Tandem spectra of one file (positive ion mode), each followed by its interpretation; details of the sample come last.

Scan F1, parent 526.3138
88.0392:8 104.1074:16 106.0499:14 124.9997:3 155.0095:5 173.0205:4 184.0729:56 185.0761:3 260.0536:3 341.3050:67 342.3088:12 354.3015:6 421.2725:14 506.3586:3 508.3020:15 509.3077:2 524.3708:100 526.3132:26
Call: Ion formula C24H49NO9P+; adduct and structure open. Likely class: Glycerophospholipids. Confidence 1.00. It comes off at 504 s.
Peak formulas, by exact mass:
  m/z 88.0392 C3H6NO2+
  m/z 104.1074 C5H14NO+
  m/z 106.0499 C3H8NO3+
  m/z 155.0095 C3H8O5P+
  m/z 184.0729 C5H15NO4P+
  m/z 341.3050 C21H41O3+
  m/z 508.3020 C24H47NO8P+ (loss of H2O)
  m/z 526.3132 C24H49NO9P+ (precursor)

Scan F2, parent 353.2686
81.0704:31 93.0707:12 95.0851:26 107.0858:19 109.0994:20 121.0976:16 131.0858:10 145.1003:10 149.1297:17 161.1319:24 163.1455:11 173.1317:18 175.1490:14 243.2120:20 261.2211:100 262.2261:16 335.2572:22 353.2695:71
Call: A weak lead: MG 18:3, C21H36O4, [M+H]+. Confidence 0.54. It comes off at 505 s.
Peak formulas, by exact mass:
  m/z 81.0704 C6H9+
  m/z 95.0851 C7H11+
  m/z 107.0858 C8H11+
  m/z 131.0858 C10H11+
  m/z 145.1003 C11H13+
  m/z 161.1319 C12H17+
  m/z 173.1317 C13H17+
  m/z 261.2211 C18H29O+ (loss of C3H8O3)
  m/z 335.2572 C21H35O3+ (loss of H2O)
  m/z 353.2695 C21H37O4+ (precursor)

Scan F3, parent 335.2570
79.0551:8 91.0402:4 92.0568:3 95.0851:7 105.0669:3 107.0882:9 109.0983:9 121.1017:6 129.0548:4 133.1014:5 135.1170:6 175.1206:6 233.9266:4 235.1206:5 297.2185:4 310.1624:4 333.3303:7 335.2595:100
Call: Ion formula probably C21H35O3+. It comes off at 505 s.

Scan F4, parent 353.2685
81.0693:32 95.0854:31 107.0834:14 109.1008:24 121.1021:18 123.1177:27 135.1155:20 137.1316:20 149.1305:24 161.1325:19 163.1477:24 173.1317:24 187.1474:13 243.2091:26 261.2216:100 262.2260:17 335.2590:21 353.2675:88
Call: A weak lead: MG 18:3, C21H36O4, [M+H]+. Confidence 0.55. It comes off at 506 s.
Peak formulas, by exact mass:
  m/z 81.0693 C6H9+
  m/z 95.0854 C7H11+
  m/z 109.1008 C8H13+
  m/z 137.1316 C10H17+
  m/z 161.1325 C12H17+
  m/z 163.1477 C12H19+
  m/z 173.1317 C13H17+
  m/z 187.1474 C14H19+
  m/z 261.2216 C18H29O+ (loss of C3H8O3)
  m/z 353.2675 C21H37O4+ (precursor)

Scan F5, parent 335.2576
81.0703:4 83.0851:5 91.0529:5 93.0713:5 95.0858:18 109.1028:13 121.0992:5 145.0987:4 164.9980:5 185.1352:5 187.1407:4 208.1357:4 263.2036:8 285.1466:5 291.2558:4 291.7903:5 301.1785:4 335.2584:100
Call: Ion formula C21H35O3+; adduct and structure open. It comes off at 507 s.

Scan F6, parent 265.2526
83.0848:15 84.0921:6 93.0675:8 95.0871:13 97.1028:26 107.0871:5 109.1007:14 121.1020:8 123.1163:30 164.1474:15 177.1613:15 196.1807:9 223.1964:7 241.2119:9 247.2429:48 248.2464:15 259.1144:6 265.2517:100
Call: Ion formula C18H33O+; adduct and structure open. It comes off at 508 s.

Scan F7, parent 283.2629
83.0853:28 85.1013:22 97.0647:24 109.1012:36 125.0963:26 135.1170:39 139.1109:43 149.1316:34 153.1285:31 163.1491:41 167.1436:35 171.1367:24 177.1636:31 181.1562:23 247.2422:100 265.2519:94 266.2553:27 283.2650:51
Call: Losses from the precursor: H2O to 265.2519, 2 H2O to 247.2422. Tentative formulas, best first: C18H35O2+ 0.92. Top candidate: [M+H]+ of C18H34O2. Under C18H35O2+: peaks explained: 265.2519 C18H33O+, 247.2422 C18H31+, 171.1367 C10H19O2+, 167.1436 C11H19O+, 149.1316 C11H17+, 139.1109 C9H15O+, 135.1170 C10H15+, 125.0963 C8H13O+, 109.1012 C8H13+, 97.0647 C6H9O+, 85.1013 C6H13+, 83.0853 C6H11+. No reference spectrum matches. It comes off at 509 s.

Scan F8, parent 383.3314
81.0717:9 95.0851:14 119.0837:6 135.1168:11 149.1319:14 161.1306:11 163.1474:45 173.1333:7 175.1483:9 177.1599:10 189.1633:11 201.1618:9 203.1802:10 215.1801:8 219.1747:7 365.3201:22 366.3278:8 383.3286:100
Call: Ion C27H43O+, likely [M+H]+ of C27H42O; structure open. Confidence 0.71. It comes off at 510 s.
Peak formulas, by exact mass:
  m/z 95.0851 C7H11+
  m/z 135.1168 C10H15+
  m/z 149.1319 C11H17+
  m/z 163.1474 C12H19+
  m/z 175.1483 C13H19+
  m/z 189.1633 C14H21+
  m/z 219.1747 C15H23O+
  m/z 365.3201 C27H41+ (loss of H2O)
  m/z 366.3278 C27H42+•
  m/z 383.3286 C27H43O+ (precursor)

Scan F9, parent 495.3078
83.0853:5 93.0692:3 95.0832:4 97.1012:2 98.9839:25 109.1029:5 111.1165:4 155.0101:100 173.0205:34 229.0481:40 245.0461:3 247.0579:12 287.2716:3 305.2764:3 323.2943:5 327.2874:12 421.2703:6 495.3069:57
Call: Likely the lipid LPG O-18:2 (C24H47O8P, [M+H]+). Confidence 0.74. It comes off at 512 s.
Peak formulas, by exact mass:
  m/z 83.0853 C6H11+
  m/z 98.9839 H4O4P+
  m/z 155.0101 C3H8O5P+
  m/z 173.0205 C3H10O6P+
  m/z 247.0579 C6H16O8P+
  m/z 323.2943 C21H39O2+
  m/z 421.2703 C21H42O6P+ (loss of C3H6O2)
  m/z 495.3069 C24H48O8P+ (precursor)

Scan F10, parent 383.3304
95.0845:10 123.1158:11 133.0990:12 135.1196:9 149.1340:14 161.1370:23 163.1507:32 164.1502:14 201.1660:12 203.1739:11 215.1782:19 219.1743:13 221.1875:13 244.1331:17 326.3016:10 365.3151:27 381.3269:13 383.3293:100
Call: Ion formula probably C27H43O+. It comes off at 512 s.

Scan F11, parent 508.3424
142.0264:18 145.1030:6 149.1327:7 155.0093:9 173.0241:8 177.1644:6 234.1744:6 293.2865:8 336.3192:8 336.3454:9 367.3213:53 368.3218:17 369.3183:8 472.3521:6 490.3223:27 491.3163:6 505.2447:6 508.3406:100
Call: Losses from the precursor: NH3 to 491.3163. Low-mass fragments fit 149.1327 C11H17+. Formula: undetermined. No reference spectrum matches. It comes off at 513 s.

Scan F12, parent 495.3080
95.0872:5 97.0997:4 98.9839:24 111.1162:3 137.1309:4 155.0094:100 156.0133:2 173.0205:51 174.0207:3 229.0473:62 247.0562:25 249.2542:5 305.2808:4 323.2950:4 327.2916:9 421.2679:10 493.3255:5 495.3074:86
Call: Likely the lipid LPG O-18:2 (C24H47O8P, [M+H]+). Confidence 0.75. It comes off at 513 s.
Peak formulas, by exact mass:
  m/z 98.9839 H4O4P+
  m/z 155.0094 C3H8O5P+
  m/z 173.0205 C3H10O6P+
  m/z 229.0473 C6H14O7P+
  m/z 495.3074 C24H48O8P+ (precursor)

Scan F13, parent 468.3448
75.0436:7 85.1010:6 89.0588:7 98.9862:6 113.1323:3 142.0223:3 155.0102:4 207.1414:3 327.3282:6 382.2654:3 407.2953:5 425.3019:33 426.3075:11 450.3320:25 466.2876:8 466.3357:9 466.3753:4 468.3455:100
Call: Ion formula probably C23H51NO6P+. Confidence 0.60. It comes off at 513 s.
Peak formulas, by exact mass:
  m/z 75.0436 C3H7O2+
  m/z 85.1010 C6H13+
  m/z 113.1323 C8H17+
  m/z 155.0102 C3H8O5P+
  m/z 425.3019 C21H46O6P+ (loss of C2H5N)
  m/z 450.3320 C23H49NO5P+ (loss of H2O)
  m/z 468.3455 C23H51NO6P+ (precursor)

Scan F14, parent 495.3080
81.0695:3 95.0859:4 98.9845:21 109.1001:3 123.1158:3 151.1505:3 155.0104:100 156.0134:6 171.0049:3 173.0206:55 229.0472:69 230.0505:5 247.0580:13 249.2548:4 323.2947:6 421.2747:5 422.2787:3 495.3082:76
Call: Likely the lipid LPG O-18:2 (C24H47O8P, [M+H]+). Confidence 0.75. It comes off at 514 s.
Peak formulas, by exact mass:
  m/z 95.0859 C7H11+
  m/z 98.9845 H4O4P+
  m/z 155.0104 C3H8O5P+
  m/z 173.0206 C3H10O6P+
  m/z 229.0472 C6H14O7P+
  m/z 247.0580 C6H16O8P+
  m/z 323.2947 C21H39O2+
  m/z 495.3082 C24H48O8P+ (precursor)

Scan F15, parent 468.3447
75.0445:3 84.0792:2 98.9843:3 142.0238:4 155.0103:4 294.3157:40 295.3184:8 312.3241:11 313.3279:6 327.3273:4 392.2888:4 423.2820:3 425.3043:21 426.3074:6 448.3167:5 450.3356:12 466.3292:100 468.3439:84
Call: Ion formula C23H51NO6P+; adduct and structure open. It comes off at 515 s.

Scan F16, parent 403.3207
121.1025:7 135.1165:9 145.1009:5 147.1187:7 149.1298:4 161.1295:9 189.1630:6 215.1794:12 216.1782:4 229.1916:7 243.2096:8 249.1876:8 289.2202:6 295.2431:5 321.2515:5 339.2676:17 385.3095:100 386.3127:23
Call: Ion formula probably C26H43O3+. This ion alone may not settle the call. Confidence 0.86. It comes off at 516 s.
Peak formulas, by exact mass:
  m/z 135.1165 C10H15+
  m/z 145.1009 C11H13+
  m/z 189.1630 C14H21+
  m/z 215.1794 C16H23+
  m/z 243.2096 C18H27+
  m/z 339.2676 C24H35O+ (loss of C2H8O2)
  m/z 385.3095 C26H41O2+ (loss of H2O)

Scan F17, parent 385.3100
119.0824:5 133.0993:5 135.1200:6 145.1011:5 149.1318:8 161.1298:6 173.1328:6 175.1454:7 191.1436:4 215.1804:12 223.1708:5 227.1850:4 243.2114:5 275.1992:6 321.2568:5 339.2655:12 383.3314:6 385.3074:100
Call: Ion formula C26H41O2+; adduct and structure open. It comes off at 517 s.

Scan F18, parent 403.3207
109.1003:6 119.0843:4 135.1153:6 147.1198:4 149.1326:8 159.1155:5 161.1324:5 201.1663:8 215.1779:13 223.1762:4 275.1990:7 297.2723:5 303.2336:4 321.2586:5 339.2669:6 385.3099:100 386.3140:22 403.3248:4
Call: Ion formula probably C26H43O3+. This ion alone may not settle the call. Confidence 0.85. It comes off at 518 s.
Peak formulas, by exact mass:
  m/z 109.1003 C8H13+
  m/z 149.1326 C11H17+
  m/z 161.1324 C12H17+
  m/z 339.2669 C24H35O+ (loss of C2H8O2)
  m/z 385.3099 C26H41O2+ (loss of H2O)
  m/z 403.3248 C26H43O3+ (precursor)

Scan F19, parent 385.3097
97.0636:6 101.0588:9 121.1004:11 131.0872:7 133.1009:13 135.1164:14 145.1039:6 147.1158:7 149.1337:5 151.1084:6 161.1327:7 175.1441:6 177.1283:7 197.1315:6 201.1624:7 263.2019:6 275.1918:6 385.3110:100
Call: Ion formula C26H41O2+; adduct and structure open. It comes off at 519 s.

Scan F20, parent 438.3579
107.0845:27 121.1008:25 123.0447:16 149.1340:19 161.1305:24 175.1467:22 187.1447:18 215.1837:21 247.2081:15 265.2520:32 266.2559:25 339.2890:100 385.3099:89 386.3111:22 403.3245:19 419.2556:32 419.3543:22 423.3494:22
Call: Ion formula C26H48NO4+; adduct and structure open. It comes off at 519 s.

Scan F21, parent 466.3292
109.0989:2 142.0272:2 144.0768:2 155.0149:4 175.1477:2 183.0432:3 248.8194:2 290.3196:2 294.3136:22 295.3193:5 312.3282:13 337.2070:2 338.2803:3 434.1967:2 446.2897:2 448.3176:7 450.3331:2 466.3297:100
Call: Ion formula C23H49NO6P+; adduct and structure open. It comes off at 520 s.

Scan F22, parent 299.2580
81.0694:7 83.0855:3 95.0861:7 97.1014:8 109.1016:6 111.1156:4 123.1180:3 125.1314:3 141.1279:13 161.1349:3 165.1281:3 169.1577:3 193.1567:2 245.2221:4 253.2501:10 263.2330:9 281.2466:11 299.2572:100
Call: Ion formula C18H35O3+; adduct and structure open. A better scan would help confirm this. Confidence 0.97. It comes off at 525 s.
Peak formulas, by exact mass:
  m/z 81.0694 C6H9+
  m/z 83.0855 C6H11+
  m/z 95.0861 C7H11+
  m/z 97.1014 C7H13+
  m/z 109.1016 C8H13+
  m/z 125.1314 C9H17+
  m/z 141.1279 C9H17O+
  m/z 169.1577 C11H21O+
  m/z 281.2466 C18H33O2+ (loss of H2O)
  m/z 299.2572 C18H35O3+ (precursor)
Ranked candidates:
  0.23 FA 18:1+1O, CCCCCCCCC1OC1CCCCCCCC(=O)O as [M+H]+
  0.10 10-Oxooctadecanoic acid, CCCCCCCCC(=O)CCCCCCCCC(=O)O as [M+H]+
  0.03 8-(4-heptyloxetan-2-yl)octanoic acid, CCCCCCCC1CC(CCCCCCCC(=O)O)O1 as [M+H]+
  0.03 9,10-Dihydroxystearic acid, CCCCCCCCC(O)C(O)CCCCCCCC(=O)O as [M+H-H2O]+
  0.61 not listed

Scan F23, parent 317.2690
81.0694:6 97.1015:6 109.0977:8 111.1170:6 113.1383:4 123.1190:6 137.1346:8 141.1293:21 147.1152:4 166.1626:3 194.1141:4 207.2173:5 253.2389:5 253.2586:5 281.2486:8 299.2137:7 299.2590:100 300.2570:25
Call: Ion C18H37O4+, likely [M+H]+ of C18H36O4; structure open. It comes off at 525 s.

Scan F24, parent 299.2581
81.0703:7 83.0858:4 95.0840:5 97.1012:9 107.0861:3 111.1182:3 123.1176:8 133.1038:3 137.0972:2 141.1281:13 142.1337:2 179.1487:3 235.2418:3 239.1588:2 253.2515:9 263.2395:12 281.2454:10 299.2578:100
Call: Ion formula probably C18H35O3+. A better scan would help confirm this. It comes off at 526 s.

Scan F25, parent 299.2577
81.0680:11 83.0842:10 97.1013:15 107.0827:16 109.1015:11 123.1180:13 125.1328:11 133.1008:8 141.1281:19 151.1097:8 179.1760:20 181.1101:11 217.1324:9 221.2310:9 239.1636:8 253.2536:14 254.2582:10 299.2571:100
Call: Ion formula C18H35O3+; adduct and structure open. It comes off at 527 s.

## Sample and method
Organism or sample type: Mus musculus
Instrument: Bruker impact HD (Q-TOF)
Time: embryonic day 15.5
Dataset: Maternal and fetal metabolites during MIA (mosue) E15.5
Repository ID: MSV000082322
